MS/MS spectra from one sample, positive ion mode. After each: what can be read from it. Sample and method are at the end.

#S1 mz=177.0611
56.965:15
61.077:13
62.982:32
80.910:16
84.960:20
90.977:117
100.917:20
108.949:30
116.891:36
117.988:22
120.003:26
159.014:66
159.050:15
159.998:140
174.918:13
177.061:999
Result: Mass differences fit H2O to 159.050, C3H9N to 117.988. Eluted at 0.8 min.

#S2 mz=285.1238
170.096:32
187.123:35
198.091:159 C13H12NO+ (loss of C3H5NO2)
199.087:24
200.094:37
212.107:22
214.106:23
215.117:94
226.085:195
227.082:38
228.089:398 C13H12N2O2+•
242.102:69
243.113:999 C14H15N2O2+ (loss of C2H2O)
257.126:41
268.093:29
285.123:871 C16H17N2O3+ precursor
Result: Ion C16H17N2O3+, likely [M+H]+ of C16H16N2O3; structure open. Estimated probability 0.75. Eluted at 15.0 min.

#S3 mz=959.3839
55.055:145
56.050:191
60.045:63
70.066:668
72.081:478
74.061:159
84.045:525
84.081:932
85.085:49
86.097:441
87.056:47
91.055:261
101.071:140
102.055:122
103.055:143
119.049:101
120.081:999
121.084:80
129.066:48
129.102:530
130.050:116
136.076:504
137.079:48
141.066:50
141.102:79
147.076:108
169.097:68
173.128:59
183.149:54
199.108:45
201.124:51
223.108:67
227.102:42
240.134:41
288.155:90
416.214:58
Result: Low-mass fragments fit 147.076 C5H11N2O3+, 141.102 C7H13N2O+, 136.076 C8H10NO+, 130.050 C5H8NO3+, 129.102 C6H13N2O+, 120.081 C8H10N+, 103.055 C8H7+, 102.055 C4H8NO2+, 101.071 C4H9N2O+, 91.055 C7H7+, 86.097 C5H12N+, 84.081 C5H10N+, 84.045 C4H6NO+, 74.061 C3H8NO+, 72.081 C4H10N+, 70.066 C4H8N+. Commonly read as 136.076 (tyrosine immonium), 120.081 (phenylalanine immonium), 91.055 (benzyl or tropylium), though other structures fit. Eluted at 8.0 min.

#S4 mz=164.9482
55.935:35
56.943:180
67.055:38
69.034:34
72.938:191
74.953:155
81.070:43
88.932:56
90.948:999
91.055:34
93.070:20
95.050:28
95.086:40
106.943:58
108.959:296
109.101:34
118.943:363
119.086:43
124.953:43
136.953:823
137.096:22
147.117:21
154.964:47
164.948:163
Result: Reads as inorganic or metal-containing ion. Estimated probability 0.80. Eluted at 0.2 min.

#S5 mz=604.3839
57.071:20
87.045:301 C4H7O2+
121.065:237 C8H9O+
161.096:67 C11H13O+
163.075:175 C10H11O2+
177.127:999 C12H17O+ from *Cc1cc(C)c(O)c(C(C)(C)C)c1
207.101:194 C12H15O3+
219.137:93
263.164:145
475.232:50
531.296:54 C30H43O8+ (loss of C4H11N)
604.384:651 C34H54NO8+ precursor
Result: Likely Cc1cc(CCC(=O)OCCOCCOCCOC(=O)CCc2cc(C)c(O)c(C(C)(C)C)c2)cc(C(C)(C)C)c1O (C34H50O8, [M+NH4]+). Likely class: Benzene and substituted derivatives. Estimated probability 0.83. Eluted at 13.4 min.
Ranked candidates for C34H50O8 [M+NH4]+: Cc1cc(CCC(=O)OCCOCCOCCOC(=O)CCc2cc(C)c(O)c(C(C)(C)C)c2)cc(C(C)(C)C)c1O 83%; none of these 17%

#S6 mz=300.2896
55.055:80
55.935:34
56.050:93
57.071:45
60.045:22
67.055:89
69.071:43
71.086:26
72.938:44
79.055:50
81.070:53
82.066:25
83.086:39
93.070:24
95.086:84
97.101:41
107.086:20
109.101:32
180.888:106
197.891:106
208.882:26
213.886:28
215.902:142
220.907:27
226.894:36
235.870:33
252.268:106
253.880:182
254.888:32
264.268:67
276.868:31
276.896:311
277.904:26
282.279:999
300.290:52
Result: Composition C18H38NO2+; not identified further. Eluted at 8.6 min.

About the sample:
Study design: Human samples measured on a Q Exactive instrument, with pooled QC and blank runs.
This injection: run type: pooled QC; method: Q Exactive
Project: data grenoble-08-06-2020-blabla
Tags: chu
